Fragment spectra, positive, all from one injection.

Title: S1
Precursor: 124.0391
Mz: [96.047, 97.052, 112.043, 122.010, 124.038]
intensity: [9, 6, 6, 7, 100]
Ion formula probably C6H6NO2+. RT 0.3 min.

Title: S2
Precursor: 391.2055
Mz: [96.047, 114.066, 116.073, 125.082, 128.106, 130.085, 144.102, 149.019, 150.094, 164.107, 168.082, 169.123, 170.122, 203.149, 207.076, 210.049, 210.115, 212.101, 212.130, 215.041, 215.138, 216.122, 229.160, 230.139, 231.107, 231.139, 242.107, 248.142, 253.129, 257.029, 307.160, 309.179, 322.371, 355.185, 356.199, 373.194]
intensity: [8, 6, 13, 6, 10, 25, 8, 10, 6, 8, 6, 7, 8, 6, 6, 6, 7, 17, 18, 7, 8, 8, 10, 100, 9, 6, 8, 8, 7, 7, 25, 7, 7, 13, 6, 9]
C17H31N2O8+; most likely C17H30N2O8 as [M+H]+. No structure assigned. Likely class: Carboxylic acids and derivatives. A better scan would help confirm this. RT 1.3 min.
Candidates for C17H30N2O8 [M+H]+, with the chance of each: CC(C)CC(NCC(=O)C(O)C(O)C(O)CO)C(=O)N1CCCC1C(=O)O (in silico) (0.14) | something else (0.86)
Peak assignments: m/z 373.194 C17H29N2O7+ loss of H2O | m/z 355.185 C17H27N2O6+ loss of 2 H2O | m/z 309.179 C16H25N2O4+ loss of CH6O4 | m/z 253.129 C10H21O7+ loss of C7H10N2O | m/z 231.139 C15H19O2+ loss of C2H12N2O6 | m/z 230.139 C11H20NO4+ loss of C6H11NO4 | m/z 229.160 C16H21O+ loss of CH10N2O7 | m/z 216.122 C10H18NO4+ loss of C7H13NO4 | m/z 215.138 C10H19N2O3+ loss of C7H12O5 | m/z 207.076 C10H11N2O3+ loss of C7H20O5 | m/z 169.123 C10H17O2+ | m/z 168.082 C12H10N+ | m/z 164.107 C10H14NO+ | m/z 149.019 C3H5N2O5+ | m/z 144.102 C7H14NO2+ | m/z 130.085 C6H12NO2+ | m/z 128.106 C7H14NO+

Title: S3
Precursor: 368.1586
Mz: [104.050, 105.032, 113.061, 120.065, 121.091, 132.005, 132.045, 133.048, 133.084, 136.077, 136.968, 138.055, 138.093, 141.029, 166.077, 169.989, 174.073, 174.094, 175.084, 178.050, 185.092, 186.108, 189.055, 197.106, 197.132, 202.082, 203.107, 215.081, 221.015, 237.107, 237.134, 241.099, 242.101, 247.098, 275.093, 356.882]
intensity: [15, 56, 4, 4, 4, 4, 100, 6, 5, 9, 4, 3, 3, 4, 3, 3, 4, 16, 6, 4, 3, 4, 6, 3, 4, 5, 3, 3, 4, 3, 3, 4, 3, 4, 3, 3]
Ion formula probably C20H22N3O4+. RT 2.9 min.
Peak assignments: m/z 202.082 C7H12N3O4+ loss of C13H10 | m/z 189.055 C11H9O3+ loss of C9H13N3O | m/z 136.077 C8H10NO+ | m/z 132.045 C8H6NO+ | m/z 104.050 C7H6N+

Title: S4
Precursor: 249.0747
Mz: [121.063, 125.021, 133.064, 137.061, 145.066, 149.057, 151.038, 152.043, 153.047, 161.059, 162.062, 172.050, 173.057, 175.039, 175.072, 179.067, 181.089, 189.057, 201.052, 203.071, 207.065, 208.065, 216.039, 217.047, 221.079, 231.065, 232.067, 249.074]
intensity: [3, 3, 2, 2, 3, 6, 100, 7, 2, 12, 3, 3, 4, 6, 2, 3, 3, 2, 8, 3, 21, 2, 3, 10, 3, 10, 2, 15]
C13H13O5+; most likely C13H12O5 as [M+H]+. No structure assigned. RT 3.2 min.
Candidates for C13H12O5 [M+H]+, with the chance of each: Aloenin aglycone, COc1cc(-c2c(C)cc(O)cc2O)oc(=O)c1 (0.28) | 6-(2,6-dimethoxyphenyl)-4-hydroxypyran-2-one, COc1cccc(OC)c1-c1cc(O)cc(=O)o1 (0.05) | something else (0.67)
Peak assignments: m/z 249.074 precursor | m/z 231.065 C13H11O4+ loss of H2O | m/z 207.065 C11H11O4+ loss of C2H2O | m/z 175.039 C10H7O3+ loss of C3H6O2 | m/z 161.059 C10H9O2+ loss of C3H4O3 | m/z 151.038 C8H7O3+ loss of C5H6O2

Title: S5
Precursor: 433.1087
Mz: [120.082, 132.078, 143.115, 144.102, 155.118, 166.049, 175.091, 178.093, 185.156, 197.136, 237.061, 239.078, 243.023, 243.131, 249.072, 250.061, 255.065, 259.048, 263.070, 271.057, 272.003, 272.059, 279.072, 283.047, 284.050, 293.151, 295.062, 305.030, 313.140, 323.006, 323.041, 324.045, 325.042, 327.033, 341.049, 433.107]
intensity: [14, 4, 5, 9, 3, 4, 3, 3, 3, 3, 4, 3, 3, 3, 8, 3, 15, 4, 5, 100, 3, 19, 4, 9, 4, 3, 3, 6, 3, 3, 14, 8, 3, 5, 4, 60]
Precursor loses C6H10O5 to 271.057. By mass alone: 120.082 C8H10N+. Formula candidates: C16H21N2O12+ (96% of fragment height). RT 3.2 min.

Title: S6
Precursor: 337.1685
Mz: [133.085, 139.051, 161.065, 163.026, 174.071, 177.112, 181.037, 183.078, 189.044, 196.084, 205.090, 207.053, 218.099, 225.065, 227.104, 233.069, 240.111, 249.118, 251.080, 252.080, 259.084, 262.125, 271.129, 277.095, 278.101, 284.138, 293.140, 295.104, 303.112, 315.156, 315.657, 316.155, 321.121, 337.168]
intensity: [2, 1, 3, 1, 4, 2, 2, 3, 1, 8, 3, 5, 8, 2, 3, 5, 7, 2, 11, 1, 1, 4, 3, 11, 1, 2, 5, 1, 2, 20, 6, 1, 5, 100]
Reads as calcium adduct ion (CaC17H29O4+). RT 3.4 min.

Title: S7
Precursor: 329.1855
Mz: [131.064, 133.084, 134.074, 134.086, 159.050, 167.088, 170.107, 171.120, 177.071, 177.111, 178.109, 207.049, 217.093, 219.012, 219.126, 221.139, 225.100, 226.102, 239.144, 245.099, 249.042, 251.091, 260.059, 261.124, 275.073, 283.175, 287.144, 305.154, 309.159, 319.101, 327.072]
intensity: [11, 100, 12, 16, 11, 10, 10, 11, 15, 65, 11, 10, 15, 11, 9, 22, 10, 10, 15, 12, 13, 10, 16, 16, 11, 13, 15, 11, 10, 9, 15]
Ion formula probably C19H25N2O3+. A better scan would help confirm this. Much of the strong signal is not assigned to this ion. RT 3.4 min.

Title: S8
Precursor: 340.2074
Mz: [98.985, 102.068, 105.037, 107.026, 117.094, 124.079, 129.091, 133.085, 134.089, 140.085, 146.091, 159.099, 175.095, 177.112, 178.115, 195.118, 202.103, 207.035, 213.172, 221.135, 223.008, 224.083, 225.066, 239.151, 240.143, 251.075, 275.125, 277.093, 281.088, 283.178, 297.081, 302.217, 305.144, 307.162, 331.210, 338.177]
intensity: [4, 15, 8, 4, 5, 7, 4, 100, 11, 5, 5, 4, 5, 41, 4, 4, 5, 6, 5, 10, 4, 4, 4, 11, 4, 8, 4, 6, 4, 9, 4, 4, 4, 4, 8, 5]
Not annotated. RT 3.4 min.

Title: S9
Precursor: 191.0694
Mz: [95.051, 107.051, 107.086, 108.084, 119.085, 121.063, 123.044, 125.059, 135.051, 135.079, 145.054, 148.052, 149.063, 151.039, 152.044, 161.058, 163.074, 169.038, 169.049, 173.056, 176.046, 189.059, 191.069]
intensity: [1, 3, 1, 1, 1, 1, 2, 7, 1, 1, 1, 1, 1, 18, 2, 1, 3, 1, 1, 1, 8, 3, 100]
[M+H]+ of C11H10O3; best candidate, uncertain: Altechromone A, Cc1cc(=O)c2c(C)cc(O)cc2o1. Likely class: Benzopyrans. RT 3.6 min.
Candidates for C11H10O3 [M+H]+, with the chance of each: Altechromone A, Cc1cc(=O)c2c(C)cc(O)cc2o1 (0.51) | 7-Hydroxy-3,5-dimethyl-1H-isochromen-1-one, Cc1cc2c(C)cc(O)cc2c(=O)o1 (0.07) | 6-hydroxy-2,7-dimethylchromen-4-one, Cc1cc(=O)c2cc(O)c(C)cc2o1 (0.07) | 7-hydroxy-2,8-dimethylchromen-4-one, Cc1cc(=O)c2ccc(O)c(C)c2o1 (0.07) | something else (0.28)
Peak assignments: m/z 191.069 precursor | m/z 163.074 C10H11O2+ loss of CO | m/z 161.058 C10H9O2+ loss of CH2O | m/z 151.039 C8H7O3+ loss of C3H4 | m/z 125.059 C7H9O2+ loss of C4H2O | m/z 123.044 C7H7O2+ loss of C4H4O | m/z 121.063 C8H9O+ loss of C3H2O2 | m/z 107.086 C8H11+ loss of C3O3

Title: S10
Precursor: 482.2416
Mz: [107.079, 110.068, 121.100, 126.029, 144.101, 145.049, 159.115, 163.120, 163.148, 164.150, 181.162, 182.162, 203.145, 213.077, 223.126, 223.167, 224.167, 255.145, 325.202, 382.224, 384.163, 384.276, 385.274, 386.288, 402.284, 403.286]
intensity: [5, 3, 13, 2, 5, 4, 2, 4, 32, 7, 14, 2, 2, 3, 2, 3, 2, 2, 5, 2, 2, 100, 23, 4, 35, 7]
Precursor loses SO3 to 402.284. By mass alone: 163.148 C12H19+. RT 3.7 min.

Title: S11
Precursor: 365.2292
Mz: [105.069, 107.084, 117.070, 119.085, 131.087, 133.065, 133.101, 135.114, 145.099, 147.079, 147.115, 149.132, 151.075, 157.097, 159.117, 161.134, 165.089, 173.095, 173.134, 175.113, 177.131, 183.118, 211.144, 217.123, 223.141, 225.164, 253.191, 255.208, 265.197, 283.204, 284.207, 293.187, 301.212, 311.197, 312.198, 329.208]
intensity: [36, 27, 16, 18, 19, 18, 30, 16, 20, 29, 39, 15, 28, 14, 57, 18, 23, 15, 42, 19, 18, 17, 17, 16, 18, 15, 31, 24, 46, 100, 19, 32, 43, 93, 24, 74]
Ion formula probably C21H33O5+. RT 3.8 min.
Peak assignments: m/z 329.208 C21H29O3+ loss of 2 H2O | m/z 311.197 C21H27O2+ loss of 3 H2O | m/z 293.187 C21H25O+ loss of H8O4 | m/z 283.204 C20H27O+ loss of CH6O4 | m/z 265.197 C20H25+ loss of CH8O5 | m/z 255.208 C19H27+ loss of C2H6O5 | m/z 217.123 C14H17O2+ loss of C7H16O3 | m/z 183.118 C14H15+ loss of C7H18O5 | m/z 175.113 C12H15O+ loss of C9H18O4 | m/z 173.095 C12H13O+ loss of C9H20O4 | m/z 159.117 C12H15+ | m/z 151.075 C9H11O2+ | m/z 149.132 C11H17+ | m/z 133.101 C10H13+ | m/z 133.065 C9H9O+ | m/z 131.087 C10H11+ | m/z 119.085 C9H11+ | m/z 117.070 C9H9+ | m/z 105.069 C8H9+

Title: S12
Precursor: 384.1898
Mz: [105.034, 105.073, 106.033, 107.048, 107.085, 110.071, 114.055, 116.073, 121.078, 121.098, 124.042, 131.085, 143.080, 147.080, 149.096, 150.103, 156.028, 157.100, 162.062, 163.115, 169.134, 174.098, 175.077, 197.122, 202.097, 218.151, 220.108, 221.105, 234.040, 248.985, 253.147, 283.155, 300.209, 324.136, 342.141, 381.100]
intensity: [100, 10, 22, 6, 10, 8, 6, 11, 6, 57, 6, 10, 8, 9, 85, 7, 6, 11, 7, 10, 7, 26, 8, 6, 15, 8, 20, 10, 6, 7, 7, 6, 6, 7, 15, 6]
Ion formula probably C24H27NNaO2+. This ion alone may not settle the call. RT 4.0 min.
Peak assignments: m/z 324.136 C21H19NNaO+ loss of C3H8O | m/z 220.108 C14H15NNa+ loss of C10H12O2 | m/z 218.151 C12H21NNaO+ loss of C12H6O | m/z 149.096 C10H13O+ | m/z 147.080 C10H11O+ | m/z 131.085 C10H11+ | m/z 114.055 C5H8NO2+ | m/z 107.085 C8H11+ | m/z 107.048 C7H7O+ | m/z 105.034 C7H5O+

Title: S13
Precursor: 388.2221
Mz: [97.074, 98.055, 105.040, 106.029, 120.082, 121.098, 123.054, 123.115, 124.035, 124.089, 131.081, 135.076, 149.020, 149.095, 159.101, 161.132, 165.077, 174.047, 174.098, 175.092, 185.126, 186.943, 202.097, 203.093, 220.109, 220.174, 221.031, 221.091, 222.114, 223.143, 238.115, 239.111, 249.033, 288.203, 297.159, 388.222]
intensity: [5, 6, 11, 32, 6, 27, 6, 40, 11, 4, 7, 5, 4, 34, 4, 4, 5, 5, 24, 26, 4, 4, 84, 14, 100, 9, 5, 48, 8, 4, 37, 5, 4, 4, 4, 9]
Ion formula probably C22H26N7+. This ion alone may not settle the call. Much of the strong signal is not assigned to this ion. RT 4.0 min.

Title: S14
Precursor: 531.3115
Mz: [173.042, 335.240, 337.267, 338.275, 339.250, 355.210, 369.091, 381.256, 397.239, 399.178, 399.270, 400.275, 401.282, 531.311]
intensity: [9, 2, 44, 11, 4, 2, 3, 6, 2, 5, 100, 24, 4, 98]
C26H47N2O7S+; most likely C26H43NO7S as [M+NH4]+. No structure assigned. Likely class: Steroids and steroid derivatives. A better scan would help confirm this. RT 4.1 min.
Peak assignments: m/z 531.311 precursor | m/z 399.270 C21H39N2O3S+ loss of C5H8O4

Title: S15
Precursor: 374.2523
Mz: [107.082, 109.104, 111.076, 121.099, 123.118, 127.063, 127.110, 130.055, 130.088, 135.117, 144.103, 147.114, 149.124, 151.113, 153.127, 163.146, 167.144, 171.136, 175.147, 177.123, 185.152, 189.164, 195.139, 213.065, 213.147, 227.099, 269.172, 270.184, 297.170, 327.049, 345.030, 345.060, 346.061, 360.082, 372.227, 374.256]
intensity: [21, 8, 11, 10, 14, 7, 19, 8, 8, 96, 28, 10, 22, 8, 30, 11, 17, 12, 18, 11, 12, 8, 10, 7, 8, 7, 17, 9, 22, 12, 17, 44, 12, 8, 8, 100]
By mass alone: 167.144 C11H19O+, 151.113 C10H15O+, 135.117 C10H15+, 123.118 C9H15+. RT 4.1 min.

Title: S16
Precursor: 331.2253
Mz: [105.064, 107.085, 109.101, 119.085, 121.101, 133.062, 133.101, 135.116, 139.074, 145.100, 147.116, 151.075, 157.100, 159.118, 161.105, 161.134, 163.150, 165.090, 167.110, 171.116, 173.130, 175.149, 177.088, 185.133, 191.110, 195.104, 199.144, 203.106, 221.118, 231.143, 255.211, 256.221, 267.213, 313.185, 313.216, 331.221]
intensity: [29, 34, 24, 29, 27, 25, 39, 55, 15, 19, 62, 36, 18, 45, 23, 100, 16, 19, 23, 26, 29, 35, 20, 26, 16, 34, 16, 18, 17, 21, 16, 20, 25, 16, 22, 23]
Ion formula probably C21H31O3+. RT 4.1 min.
Peak assignments: m/z 313.216 C21H29O2+ loss of H2O | m/z 267.213 C20H27+ loss of CH2O2 + H2O | m/z 255.211 C19H27+ loss of C2H4O3 | m/z 221.118 C13H17O3+ loss of C8H14 | m/z 203.106 C13H15O2+ loss of C8H16O | m/z 185.133 C14H17+ loss of C7H14O3 | m/z 175.149 C13H19+ loss of C8H12O3 | m/z 171.116 C13H15+ loss of C8H16O3 | m/z 165.090 C10H13O2+ loss of C11H18O | m/z 159.118 C12H15+ loss of C9H16O3 | m/z 157.100 C12H13+ loss of C9H18O3 | m/z 151.075 C9H11O2+ loss of C12H20O | m/z 147.116 C11H15+ loss of C10H16O3 | m/z 145.100 C11H13+ loss of C10H18O3 | m/z 139.074 C8H11O2+ loss of C13H20O | m/z 135.116 C10H15+ loss of C11H16O3 | m/z 133.101 C10H13+ loss of C11H18O3 | m/z 121.101 C9H13+ | m/z 119.085 C9H11+ | m/z 109.101 C8H13+ | m/z 107.085 C8H11+

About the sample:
Source given for the study: animalia
Instrument: maXis
Preparation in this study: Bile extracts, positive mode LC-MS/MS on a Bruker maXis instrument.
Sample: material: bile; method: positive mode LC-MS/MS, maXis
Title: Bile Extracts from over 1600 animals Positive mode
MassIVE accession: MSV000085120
